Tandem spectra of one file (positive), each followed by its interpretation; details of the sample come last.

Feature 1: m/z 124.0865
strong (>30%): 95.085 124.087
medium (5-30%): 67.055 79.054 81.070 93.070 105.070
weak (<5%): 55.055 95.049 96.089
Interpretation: Likely formula C6H9N3 ([M+H]+, ion C6H10N3+). Retention 2.4 min.

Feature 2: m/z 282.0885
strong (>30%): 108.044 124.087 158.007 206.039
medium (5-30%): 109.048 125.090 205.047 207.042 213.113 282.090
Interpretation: Small ions: 124.087 C6H10N3+, 108.044 C6H6NO+. Formula: undetermined. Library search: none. Retention 2.4 min.

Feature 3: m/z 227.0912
strong (>30%): 73.029 [C3H5O2+] 140.047 [C7H8O3+•] 155.070 [C8H11O3+ (loss of C3H4O2)] 181.049 [C9H9O4+ (loss of C2H6O)]
medium (5-30%): 123.044 [C7H7O2+] 167.071 [C9H11O3+ (loss of C2H4O2)] 182.053 209.081 [C11H13O4+ (loss of H2O)] 227.091 [C11H15O5+ (precursor)]
weak (<5%): 55.018 [C3H3O+]
Interpretation: [M+H]+ of C11H14O5; a weak lead is COc1cc(C(=O)CCO)cc(OC)c1O or something close to it. Likely class: Organooxygen compounds. Confidence 0.52. Retention 2.4 min.
Ranked candidates for C11H14O5 [M+H]+: COc1cc(C(=O)CCO)cc(OC)c1O: 0.43 | something else: 0.57

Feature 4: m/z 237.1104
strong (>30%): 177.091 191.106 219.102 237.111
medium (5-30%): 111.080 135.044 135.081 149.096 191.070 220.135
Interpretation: Losses from the precursor: CH2O2 to 191.106, C2H6O to 191.070. Small ions: 149.096 C10H13O+, 135.081 C9H11O+, 111.080 C7H11O+. Formula: undetermined. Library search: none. Retention 2.4 min.

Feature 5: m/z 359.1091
strong (>30%): 359.111 [C17H20NaO7+ (precursor)]
medium (5-30%): 89.860 162.029 [C7H7NaO3+•] 328.007 354.278
Interpretation: Best ion formula, uncertain: C17H20NaO7+. Confidence 0.52. Retention 2.4 min.

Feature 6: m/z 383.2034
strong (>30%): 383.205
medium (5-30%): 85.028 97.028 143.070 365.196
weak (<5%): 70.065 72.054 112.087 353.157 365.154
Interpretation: Small ions: 143.070 C7H11O3+, 112.087 C5H10N3+, 97.028 C5H5O2+, 85.028 C4H5O2+, 70.065 C4H8N+. Formula: undetermined. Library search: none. Retention 2.4 min.

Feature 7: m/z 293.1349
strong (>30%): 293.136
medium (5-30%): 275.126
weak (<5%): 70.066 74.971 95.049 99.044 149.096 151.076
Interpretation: Losses from the precursor: H2O to 275.126. Small ions: 151.076 C9H11O2+, 149.096 C10H13O+, 99.044 C5H7O2+, 95.049 C6H7O+, 70.066 C4H8N+. Formula: undetermined. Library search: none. Retention 2.4 min.

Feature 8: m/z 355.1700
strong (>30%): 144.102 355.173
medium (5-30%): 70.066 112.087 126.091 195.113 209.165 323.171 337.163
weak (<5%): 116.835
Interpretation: Candidate ion formulas, none certain: C13H27N2O9+, score 0.62. If right, neutral C13H26N2O9, [M+H]+. If C13H27N2O9+: assigned ions: 209.165 C12H21N2O+, 195.113 C10H15N2O2+, 144.102 C7H14NO2+, 126.091 C7H12NO+, 70.066 C4H8N+. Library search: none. Retention 2.4 min.

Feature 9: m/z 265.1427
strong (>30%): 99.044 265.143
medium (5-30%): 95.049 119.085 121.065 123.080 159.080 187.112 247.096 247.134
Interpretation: Losses from the precursor: H2O to 247.134, C6H10O4 to 119.085. Small ions: 123.080 C8H11O+, 121.065 C8H9O+, 119.085 C9H11+, 99.044 C5H7O2+, 95.049 C6H7O+. Formula: undetermined. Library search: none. Retention 2.4 min.

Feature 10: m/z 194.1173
strong (>30%): 135.044 [C8H7O2+ (loss of C3H9N)] 194.117 [C11H16NO2+ (precursor)]
medium (5-30%): 58.066 [C3H8N+] 105.070 [C8H9+ (loss of C3H7NO2)] 107.049 [C7H7O+ (loss of C4H9NO)] 133.065 [C9H9O+ (loss of C2H7NO)] 133.101 [C10H13+ (loss of CH3NO2)] 135.080 [C9H11O+ (loss of C2H5NO)] 137.060 [C8H9O2+ (loss of C3H7N)] 161.060
Interpretation: Likely formula C11H15NO2 ([M+H]+, ion C11H16NO2+). Confidence 0.85. Retention 2.4 min.
Ranked candidates for C11H15NO2 [M+H]+: 3,4-Methylenedioxy-N-methylamphetamine (MDMA), CNC(C)Cc1ccc2c(c1)OCO2: 0.14 | something else: 0.86

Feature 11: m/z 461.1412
strong (>30%): 205.047 [C9H10NaO4+] 461.142 [C21H26NaO10+ (precursor)]
medium (5-30%): 203.032 [C9H8NaO4+] 234.050 264.060 [C11H13NaO6+•] 266.076 [C11H15NaO6+•] 431.131 [C20H24NaO9+ (loss of CH2O)]
weak (<5%): 51.018 181.050 [C9H9O4+] 364.884
Interpretation: Likely formula C21H26O10 ([M+Na]+, ion C21H26NaO10+). Confidence 0.90. Retention 2.5 min.
Ranked candidates for C21H26O10 [M+Na]+: COc1cc(C(O)C(CO)Oc2c(OC)cc(C(=O)C(O)CO)cc2OC)ccc1O (in silico): 0.16 | something else: 0.84

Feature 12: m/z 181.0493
strong (>30%): 181.049 [C9H9O4+ (precursor)]
medium (5-30%): 65.039 [C5H5+] 85.028 [C4H5O2+ (loss of C5H4O2)] 93.070 [C7H9+ (loss of C2O4)] 111.044 [C6H7O2+ (loss of C3H2O2)] 121.065 121.101 135.080 142.026 [C6H6O4+•] 171.065
Interpretation: [M+H-H2O]+ of C9H10O5; best candidate, uncertain: Syringic acid, COc1cc(C(=O)O)cc(OC)c1O. Confidence 0.55. Retention 2.5 min.
Ranked candidates for C9H10O5 [M+H-H2O]+: Syringic acid, COc1cc(C(=O)O)cc(OC)c1O: 0.55 | 3-Hydroxy-4,5-dimethoxybenzoic acid, COc1cc(C(=O)O)cc(O)c1OC: 0.05 | something else: 0.40

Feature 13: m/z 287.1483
strong (>30%): 163.075 167.070 [C9H11O3+] 172.060 195.102 [C11H15O3+ (loss of C3H8O3)]
medium (5-30%): 107.049 [C7H7O+] 135.080 [C9H11O+] 144.065 173.063 213.112 [C11H17O4+ (loss of C3H6O2)] 240.160
Interpretation: Likely formula C14H22O6 ([M+H]+, ion C14H23O6+). Confidence 0.79. Retention 2.5 min.
Ranked candidates for C14H22O6 [M+H]+: COc1cc(CCCO)cc(OC)c1OC(CO)CO: 0.29 | something else: 0.71

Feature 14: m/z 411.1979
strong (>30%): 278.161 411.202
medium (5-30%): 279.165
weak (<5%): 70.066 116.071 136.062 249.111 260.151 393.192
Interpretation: Small ions: 136.062 C5H6N5+, 70.066 C4H8N+. Candidate ion formulas, none certain: C17H27N6O6+, score 0.19. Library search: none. Retention 2.5 min.

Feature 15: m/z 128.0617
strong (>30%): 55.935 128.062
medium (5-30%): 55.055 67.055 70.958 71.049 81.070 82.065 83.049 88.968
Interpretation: Small ions: 67.055 C5H7+. Formula: undetermined. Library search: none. Retention 2.5 min.

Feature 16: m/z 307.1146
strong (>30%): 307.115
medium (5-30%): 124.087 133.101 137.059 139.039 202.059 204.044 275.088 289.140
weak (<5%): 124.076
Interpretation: Losses from the precursor: CH4O to 275.088. Small ions: 139.039 C7H7O3+, 133.101 C10H13+, 124.087 C6H10N3+. Candidate ion formulas, none certain: C12H15N6O4+, score 0.32. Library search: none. Retention 2.5 min.

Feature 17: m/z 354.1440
strong (>30%): 70.065 [C4H8N+] 130.065 [C9H8N+] 150.055 [C8H8NO2+] 152.071 [C8H10NO2+] 163.087 [C9H11N2O+] 225.087 [C10H13N2O4+] 275.118 [C18H15N2O+ (loss of CH5NO3)] 281.127
medium (5-30%): 293.127 310.155 [C18H20N3O2+ (loss of CO2)]
Interpretation: Likely formula C19H19N3O4 ([M+H]+, ion C19H20N3O4+). Confidence 0.85. Retention 2.5 min.
Ranked candidates for C19H19N3O4 [M+H]+: Cc1ncc(CO)c(C2NC(C(=O)O)Cc3c2[nH]c2ccccc32)c1O: 0.46 | Cc1ncc(CO)c(C=NC(Cc2c[nH]c3ccccc23)C(=O)O)c1O: 0.09 | O=C(O)C1=CC(=CC=NC(Cc2c[nH]c3ccccc23)C(=O)O)CCN1: 0.03 | something else: 0.42

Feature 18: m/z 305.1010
strong (>30%): 137.060 [C8H9O2+] 139.039 [C7H7O3+]
medium (5-30%): 119.049 [C8H7O+] 147.044 [C9H7O2+] 179.070 [C10H11O3+] 221.081 [C12H13O4+ (loss of C4H4O2)] 305.100 [C16H17O6+ (precursor)]
weak (<5%): 138.063 140.042 175.075
Interpretation: [M+H]+ of C16H16O6; best candidate, uncertain: Symplocosidin, COc1cc(C2Oc3cc(O)cc(O)c3CC2O)ccc1O. Likely class: Flavonoids. Confidence 0.58. Retention 2.6 min.
Ranked candidates for C16H16O6 [M+H]+: Symplocosidin, COc1cc(C2Oc3cc(O)cc(O)c3CC2O)ccc1O: 0.58 | 4'-O-Methylcatechin, COc1ccc(C2Oc3cc(O)cc(O)c3CC2O)cc1O: 0.10 | something else: 0.32

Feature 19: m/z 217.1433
strong (>30%): 55.055 [C4H7+] 79.054 [C6H7+] 83.086 [C6H11+] 97.101 [C7H13+] 107.086 [C8H11+] 125.096 [C8H13O+ (loss of C3H8O3)] 217.142 [C11H21O4+ (precursor)]
medium (5-30%): 57.034 [C3H5O+] 67.055 [C5H7+] 81.070 [C6H9+]
Interpretation: A weak lead: MG 8:0;O, C11H22O5, [M+H-H2O]+. Confidence 0.56. Retention 2.6 min.

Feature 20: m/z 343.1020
strong (>30%): 181.049 [C9H9O4+]
medium (5-30%): 81.034 [C5H5O+] 85.028 [C4H5O2+] 109.028 [C6H5O2+] 140.047 155.070 [C8H11O3+] 325.092 [C15H17O8+ (loss of H2O)]
weak (<5%): 69.034 [C4H5O+] 182.054 199.060
Interpretation: [M+H-H2O]+ of C15H20O10; a weak lead is COc1cc(C(=O)OCC2OC(O)C(O)C(O)C2O)cc(OC)c1O or something close to it. Likely class: Tannins. Confidence 0.59. Retention 2.6 min.
Ranked candidates for C15H20O10 [M+H-H2O]+: COc1cc(C(=O)OCC2OC(O)C(O)C(O)C2O)cc(OC)c1O: 0.59 | Benzoic acid + 1O, 2MeO, O-Hex, COc1cc(C(=O)OC2OC(CO)C(O)C(O)C2O)cc(OC)c1O: 0.05 | something else: 0.36

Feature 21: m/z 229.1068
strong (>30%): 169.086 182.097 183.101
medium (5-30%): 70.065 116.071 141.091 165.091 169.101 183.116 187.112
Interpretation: Losses from the precursor: CH2O2 to 183.101, C2H4O2 to 169.086, CH2O2 + H2O to 165.091. Small ions: 141.091 C8H13O2+, 70.065 C4H8N+. Formula: undetermined. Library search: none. Retention 2.6 min.

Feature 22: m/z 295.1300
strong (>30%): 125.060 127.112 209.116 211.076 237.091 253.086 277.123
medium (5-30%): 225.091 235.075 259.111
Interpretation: Small ions: 127.112 C8H15O+, 125.060 C7H9O2+. Formula: undetermined. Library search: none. Retention 2.6 min.

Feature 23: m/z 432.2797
strong (>30%): 89.060 [C4H9O2+] 133.086 [C6H13O3+]
medium (5-30%): 87.044 [C4H7O2+] 177.112 [C8H17O4+] 415.253 [C18H39O10+ (loss of NH3)]
weak (<5%): 90.063 107.070 131.070 134.089 221.139
Interpretation: [M+NH4]+ of C18H38O10, probably Nonaethylene glycol, OCCOCCOCCOCCOCCOCCOCCOCCOCCO. Likely class: Organooxygen compounds. Confidence 0.88. Retention 2.6 min.
Ranked candidates for C18H38O10 [M+NH4]+: Nonaethylene glycol, OCCOCCOCCOCCOCCOCCOCCOCCOCCO: 0.88 | something else: 0.12

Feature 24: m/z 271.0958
strong (>30%): 165.070 [C13H9+] 183.080 [C13H11O+ (loss of C3H4O3)] 211.075 [C14H11O2+ (loss of C2H4O2)] 271.096 [C16H15O4+ (precursor)]
medium (5-30%): 91.054 [C7H7+] 119.049 [C8H7O+] 153.070 [C12H9+] 155.086 [C12H11+] 193.064 [C14H9O+ (loss of C2H6O3)] 221.059 [C15H9O2+ (loss of CH6O2)]
Interpretation: [M+H]+ of C16H14O4; a weak lead is COc1cc(C=Cc2ccc(O)c(C=O)c2)ccc1O or something close to it. Likely class: Stilbenes. Confidence 0.50. Retention 2.6 min.
Ranked candidates for C16H14O4 [M+H]+: COc1cc(C=Cc2ccc(O)c(C=O)c2)ccc1O: 0.12 | COc1cc(C=Cc2ccc(O)cc2)cc(C=O)c1O (in silico): 0.05 | something else: 0.83

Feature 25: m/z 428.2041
strong (>30%): 104.107 [C5H14NO+] 184.073 [C5H15NO4P+]
medium (5-30%): 86.096 [C5H12N+] 428.203 [C17H35NO9P+ (precursor)]
weak (<5%): 60.081 [C3H10N+] 105.110 125.000 [C2H6O4P+] 125.096 185.077 410.193
Interpretation: Probably LPC 9:1;O2, C17H34NO9P, as [M+H]+. Confidence 0.78. Retention 2.7 min.

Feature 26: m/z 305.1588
strong (>30%): 121.101 [C9H13+] 139.112 [C9H15O+] 149.096 [C10H13O+] 160.076 167.107 [C10H15O2+]
medium (5-30%): 81.070 [C6H9+] 93.070 [C7H9+] 107.085 [C8H11+] 131.085 [C10H11+] 185.117 [C10H17O3+]
Interpretation: Likely formula C14H24O7 ([M+H]+, ion C14H25O7+). Confidence 0.78. Retention 2.7 min.

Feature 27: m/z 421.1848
strong (>30%): 167.070 [C9H11O3+] 175.075 [C11H11O2+] 181.086 [C10H13O3+]
medium (5-30%): 147.044 [C9H7O2+] 149.060 [C9H9O2+] 153.054 [C8H9O3+] 301.108 [C17H17O5+] 346.142 347.149 [C19H23O6+ (loss of C3H6O2)] 421.183 [C22H29O8+ (precursor)]
Interpretation: Likely formula C22H28O8 ([M+H]+, ion C22H29O8+). Confidence 0.84. Retention 2.7 min.

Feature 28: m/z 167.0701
strong (>30%): 107.085 149.096 167.070 [C9H11O3+ (precursor)]
medium (5-30%): 79.054 [C6H7+ (loss of C3H4O3)] 81.070 [C6H9+ (loss of C3H2O3)] 93.070 [C7H9+ (loss of C2H2O3)] 107.049 [C7H7O+ (loss of C2H4O2)] 109.065 [C7H9O+ (loss of C2H2O2)] 121.101 123.044 [C7H7O2+ (loss of C2H4O)]
Interpretation: Likely formula C9H10O3 ([M+H]+, ion C9H11O3+). Confidence 0.83. Retention 2.7 min.

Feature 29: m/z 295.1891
strong (>30%): 125.060 [C7H9O2+] 209.117 [C12H17O3+ (loss of C5H10O)]
medium (5-30%): 69.034 [C4H5O+] 71.050 [C4H7O+] 95.085 [C7H11+] 127.112 [C8H15O+] 155.106 [C9H15O2+] 163.112 [C11H15O+] 191.106 [C12H15O2+] 277.141
Interpretation: Likely formula C17H26O4 ([M+H]+, ion C17H27O4+). Confidence 0.75. Retention 2.7 min.

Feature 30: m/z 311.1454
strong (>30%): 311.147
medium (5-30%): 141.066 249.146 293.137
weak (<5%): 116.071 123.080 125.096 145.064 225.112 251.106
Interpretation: Small ions: 125.096 C8H13O+, 123.080 C8H11O+, 116.071 C5H10NO2+. Formula: undetermined. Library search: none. Retention 2.8 min.

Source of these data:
Sample origin: Homo sapiens
Instrument: Q Exactive
Time: visit 2
Method: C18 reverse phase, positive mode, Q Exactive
Treatment: sleep restriction/sleep loss
Material: stool
Extract: ethanol-water (9:1)
Data set: ONR Primary - Stool
Repository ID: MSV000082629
